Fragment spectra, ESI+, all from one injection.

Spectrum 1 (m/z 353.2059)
strong (>30%): 164.071 [C9H10NO2+] 182.081 [C9H12NO3+]
medium (5-30%): 126.091 [C7H12NO+] 136.075 [C8H10NO+] 165.074 183.086
weak (<5%): 125.046 136.019 137.081 153.090 166.077 193.030 194.079 196.973 220.168 233.129 252.032 301.737 332.308 338.740 344.659 353.201
Assignment: Ion formula probably C18H29N2O5+. Estimated probability 0.71. Retention 3.4 min.

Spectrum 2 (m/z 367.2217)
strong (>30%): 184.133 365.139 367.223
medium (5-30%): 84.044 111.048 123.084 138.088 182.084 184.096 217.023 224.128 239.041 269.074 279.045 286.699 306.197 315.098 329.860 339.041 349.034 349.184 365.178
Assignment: Ion formula probably C19H31N2O5+. This scan alone may not settle the call. Retention 3.4 min.

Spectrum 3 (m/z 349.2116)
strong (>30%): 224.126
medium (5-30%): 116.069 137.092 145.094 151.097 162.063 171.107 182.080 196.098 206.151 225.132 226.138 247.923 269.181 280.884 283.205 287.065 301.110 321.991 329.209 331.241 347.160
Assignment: No confident formula. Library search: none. Retention 3.4 min.

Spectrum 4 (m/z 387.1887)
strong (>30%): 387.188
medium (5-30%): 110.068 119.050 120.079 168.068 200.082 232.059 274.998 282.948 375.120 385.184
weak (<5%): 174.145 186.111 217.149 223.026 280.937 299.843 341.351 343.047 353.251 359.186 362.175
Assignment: Ion formula probably C19H28N2NaO5+. Another ion of the same compound would help confirm this. Retention 3.5 min.

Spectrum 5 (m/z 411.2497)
strong (>30%): 268.155 [C14H22NO4+] 286.165 [C14H24NO5+]
medium (5-30%): 148.076 [C9H10NO+] 161.017 164.074 194.079 222.118 238.144 [C13H20NO3+] 241.120 [C11H17N2O4+] 259.145 269.158 273.161 287.155 289.059 290.133 295.936 299.121 301.151 319.173 329.127 342.012 366.174
Assignment: C21H35N2O6+; most likely C21H34N2O6 as [M+H]+. No structure assigned. This scan alone may not settle the call. Estimated probability 0.84. Retention 3.6 min.

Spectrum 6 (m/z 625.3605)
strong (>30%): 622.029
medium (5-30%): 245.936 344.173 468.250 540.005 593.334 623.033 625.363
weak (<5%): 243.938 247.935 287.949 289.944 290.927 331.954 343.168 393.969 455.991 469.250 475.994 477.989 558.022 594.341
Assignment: Ion formula C34H49N4O7+; adduct and structure open. This scan alone may not settle the call. Much of the strong signal is not assigned to this ion. Retention 3.6 min.

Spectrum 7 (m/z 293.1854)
strong (>30%): 168.101 [C9H14NO2+] 293.187 [precursor]
medium (5-30%): 108.081 [C7H10N+] 126.092 [C7H12NO+] 150.087 169.107
weak (<5%): 83.083 85.061 105.035 108.058 111.079 [C7H11O+] 113.096 114.916 139.071 195.009 209.116 [C12H17O3+ (loss of C4H8N2)] 225.115 233.165 234.169 251.971 264.836 275.187
Assignment: Ion formula C16H25N2O3+; adduct and structure open. This scan alone may not settle the call. Estimated probability 0.94. Retention 3.6 min.

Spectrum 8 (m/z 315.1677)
strong (>30%): 149.059 [C9H9O2+]
medium (5-30%): 105.033 [C7H5O+] 150.062 315.172 [precursor]
weak (<5%): 95.045 110.065 126.094 147.080 151.064 157.014 166.088 206.048 209.088 239.042 243.215 257.116 273.095 281.151 285.164 302.166
Assignment: C16H24N2NaO3+; most likely C16H24N2O3 as [M+Na]+. No structure assigned. Another ion of the same compound would help confirm this. Estimated probability 0.73. Retention 3.6 min.

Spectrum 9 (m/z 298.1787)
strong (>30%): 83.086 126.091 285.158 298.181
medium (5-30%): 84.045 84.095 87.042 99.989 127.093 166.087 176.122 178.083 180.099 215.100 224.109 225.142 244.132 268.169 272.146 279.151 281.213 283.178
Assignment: Ion formula probably C19H24NO2+. This scan alone may not settle the call. Retention 3.6 min.

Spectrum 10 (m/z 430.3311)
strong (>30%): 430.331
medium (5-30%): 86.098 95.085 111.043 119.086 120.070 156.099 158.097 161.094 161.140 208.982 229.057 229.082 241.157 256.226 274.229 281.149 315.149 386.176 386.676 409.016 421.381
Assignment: Ion formula probably C27H44NO3+. This scan alone may not settle the call. Retention 3.7 min.

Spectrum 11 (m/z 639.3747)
strong (>30%): 344.174 468.254 469.258 593.335 [C33H45N4O6+ (loss of C2H6O)] 639.374 [precursor]
medium (5-30%): 180.102 [C10H14NO2+] 197.110 211.119 285.159 [C17H21N2O2+] 293.180 [C11H25N4O5+] 301.161 [C22H21O+] 343.169 [C24H23O2+] 344.132 345.182 471.271 [C28H39O6+] 484.244 [C26H34N3O6+] 542.029 559.766 594.330 595.346 [C33H47N4O6+ (loss of C2H4O)] 596.346 637.313
Assignment: C35H51N4O7+; most likely C35H50N4O7 as [M+H]+. No structure assigned. Likely class: Tetrapyrroles and derivatives. This scan alone may not settle the call. Estimated probability 0.87. Retention 3.7 min.

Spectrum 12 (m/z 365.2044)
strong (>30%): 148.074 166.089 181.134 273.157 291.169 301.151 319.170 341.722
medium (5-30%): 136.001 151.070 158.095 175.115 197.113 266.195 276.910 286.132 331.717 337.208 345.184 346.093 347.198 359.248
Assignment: Ion formula probably C19H29N2O5+. This scan alone may not settle the call. Retention 3.7 min.

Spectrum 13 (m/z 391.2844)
strong (>30%): 355.262 [C24H35O2+ (loss of 2 H2O)] 373.274 [C24H37O3+ (loss of H2O)]
medium (5-30%): 121.102 [C9H13+] 133.101 [C10H13+] 145.103 147.116 [C11H15+] 159.117 [C12H15+] 163.112 [C11H15O+] 173.131 181.123 [C11H17O2+] 213.167 337.256 343.266 [C23H35O2+ (loss of CH4O2)] 356.267 374.276 375.283 391.288 [precursor]
weak (<5%): 187.148 195.135 199.148 319.244 [C24H31+ (loss of H8O4)] 389.220
Assignment: Tentatively cholic acid, CC(CCC(=O)O)C1CCC2C3C(O)CC4CC(O)CCC4(C)C3CC(O)C12C or a related isomer (C24H40O5, [M+H-H2O]+). Likely class: Steroids and steroid derivatives. Estimated probability 0.56. Retention 3.8 min.
Chance of each structure: 3beta-Hydroxy-11-oxo-5beta-cholan-24-oic Acid, CC(CCC(=O)O)C1CCC2C3CCC4CC(O)CCC4(C)C3C(=O)CC12C as [M+H]+, p=0.06; cholic acid, CC(CCC(=O)O)C1CCC2C3C(O)CC4CC(O)CCC4(C)C3CC(O)C12C as [M+H-H2O]+, p=0.04; 3a,7k-chenodeoxy-cholic-acid, CC(CCC(=O)O)C1CCC2C3C(=O)CC4CC(O)CCC4(C)C3CCC12C as [M+H]+, p=0.04; none of these, p=0.86

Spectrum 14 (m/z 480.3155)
strong (>30%): 382.347 [C27H44N+ (loss of H2O4S)] 383.354 480.318 [precursor]
medium (5-30%): 291.175 337.104 338.106 339.154 384.353 385.022 478.309
weak (<5%): 153.073 195.037 201.118 206.090 224.129 299.141 381.077 388.092 408.984 409.070 452.673 477.246
Assignment: C27H46NO4S+; most likely C27H45NO4S as [M+H]+. No structure assigned. Likely class: Steroids and steroid derivatives. This scan alone may not settle the call. Estimated probability 0.72. Retention 3.9 min.

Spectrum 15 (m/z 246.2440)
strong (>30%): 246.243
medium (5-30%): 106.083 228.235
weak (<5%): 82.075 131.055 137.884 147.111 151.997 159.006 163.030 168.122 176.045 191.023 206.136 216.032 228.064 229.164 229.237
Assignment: Ion formula probably C14H32NO2+. Retention 3.9 min.

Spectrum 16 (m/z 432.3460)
strong (>30%): 414.339 [C27H44NO2+ (loss of H2O)] 415.344
medium (5-30%): 112.073 162.127 [C11H16N+] 202.091 205.779 206.122 215.182 416.345 432.348 [precursor]
weak (<5%): 121.082 151.149 161.130 208.858 235.086 309.159 310.102 337.021 397.335 409.073 414.241 423.230
Assignment: Ion formula probably C27H46NO3+. Estimated probability 0.68. Retention 4.0 min.

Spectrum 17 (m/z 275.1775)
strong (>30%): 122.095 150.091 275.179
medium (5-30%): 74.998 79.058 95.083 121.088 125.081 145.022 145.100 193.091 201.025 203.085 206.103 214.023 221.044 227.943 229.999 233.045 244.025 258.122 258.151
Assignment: Formula candidates: C13H27N2O2S+ (42% of fragment height); C16H23N2O2+ (34% of fragment height). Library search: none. Retention 4.0 min.

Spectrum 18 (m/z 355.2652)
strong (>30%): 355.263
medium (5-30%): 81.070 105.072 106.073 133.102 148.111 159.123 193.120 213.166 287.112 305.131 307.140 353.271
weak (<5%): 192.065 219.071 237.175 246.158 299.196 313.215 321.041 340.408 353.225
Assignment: Ion formula C24H35O2+; adduct and structure open. This scan alone may not settle the call. Retention 4.0 min.

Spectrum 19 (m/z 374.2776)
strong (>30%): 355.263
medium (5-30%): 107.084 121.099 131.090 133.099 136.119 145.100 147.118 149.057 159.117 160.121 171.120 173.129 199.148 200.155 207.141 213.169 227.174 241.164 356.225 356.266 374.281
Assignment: Small ions: 159.117 C12H15+, 147.118 C11H15+. Formula candidates: C22H36N3O2+ (51% of fragment height). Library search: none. Retention 4.0 min.

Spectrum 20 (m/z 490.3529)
strong (>30%): 430.332 [C27H44NO3+ (loss of C2H4O2)] 490.353 [precursor]
medium (5-30%): 121.068 147.084 164.106 255.211 [C19H27+] 256.216 273.224 [C19H29O+] 368.129 383.293 [C26H39O2+] 412.326 413.312 428.318 [C27H42NO3+ (loss of C2H6O2)] 431.340 432.339 447.271 465.252 472.332 473.355 488.047 488.339
weak (<5%): 121.109
Assignment: C29H48NO5+; most likely C29H47NO5 as [M+H]+. No structure assigned. Likely class: Steroids and steroid derivatives. This scan alone may not settle the call. Estimated probability 0.78. Retention 4.0 min.
Chance of each structure for C29H47NO5 [M+H]+: CC(=O)OC1CC(CO)CNC12OC1CC3C4CCC5CC(O)CCC5(C)C4CCC3(C)C1C2C (in silico), p=0.11; CC(=O)OC1CCC2(C)C(CCC3C2CCC2(C)C3CC3OC4(NCC(CO)CC4O)C(C)C32)C1 (in silico), p=0.04; none of these, p=0.85

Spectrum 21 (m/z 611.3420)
strong (>30%): 150.091 [C9H12NO+] 168.103 [C9H14NO2+] 293.186 [C16H25N2O3+] 611.341 [precursor]
medium (5-30%): 108.081 [C7H10N+] 126.091 [C7H12NO+] 166.081 [C4H12N3O4+] 168.074 180.102 [C10H14NO2+] 194.081 [C10H12NO3+] 233.164 [C14H21N2O+] 259.142 [C15H19N2O2+] 273.158 [C16H21N2O2+] 274.163 275.176 [C16H23N2O2+] 291.180 293.097 [C22H13O+] 294.191 593.360 608.339 609.318
weak (<5%): 468.254 [C31H34NO3+]
Assignment: C33H47N4O7+; most likely C33H46N4O7 as [M+H]+. No structure assigned. Likely class: Tetrapyrroles and derivatives. This scan alone may not settle the call. Estimated probability 0.79. Retention 4.1 min.

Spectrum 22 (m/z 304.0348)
strong (>30%): 201.060 236.029 264.021 266.022 284.027 [C13H9ClF2NO2+ (loss of HF)] 286.027 304.035 [precursor]
medium (5-30%): 83.084 134.013 153.060 172.057 173.064 188.025 [C11H7ClN+] 216.024 [C9H8ClFNO2+ (loss of C4H2F2)] 237.028 238.027 244.015 [C11H6ClF3N+ (loss of C2H4O2)] 256.033 [C12H9ClF2NO+ (loss of CHFO)] 262.026 [C11H8ClF3NO+ (loss of C2H2O)] 265.032 284.127 285.030
Assignment: Ion formula probably C13H10ClF3NO2+. Estimated probability 0.59. Retention 4.1 min.
Chance of each structure for C13H9ClF3NO2 [M+H]+: OCc1cc(Oc2ccccc2C(F)(F)F)ncc1Cl, p=0.10; CCc1cc2ccc(Cl)c(C(=O)O)c2nc1C(F)(F)F, p=0.05; none of these, p=0.85

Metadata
Organism or sample type: Homo sapiens
MS platform: impact
Extract: ethanol-water (9:1)
Clinical group: healthy
Material: feces
Time: day 12
Method: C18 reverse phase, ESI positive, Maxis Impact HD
Study: Malawi Legume Study
Repository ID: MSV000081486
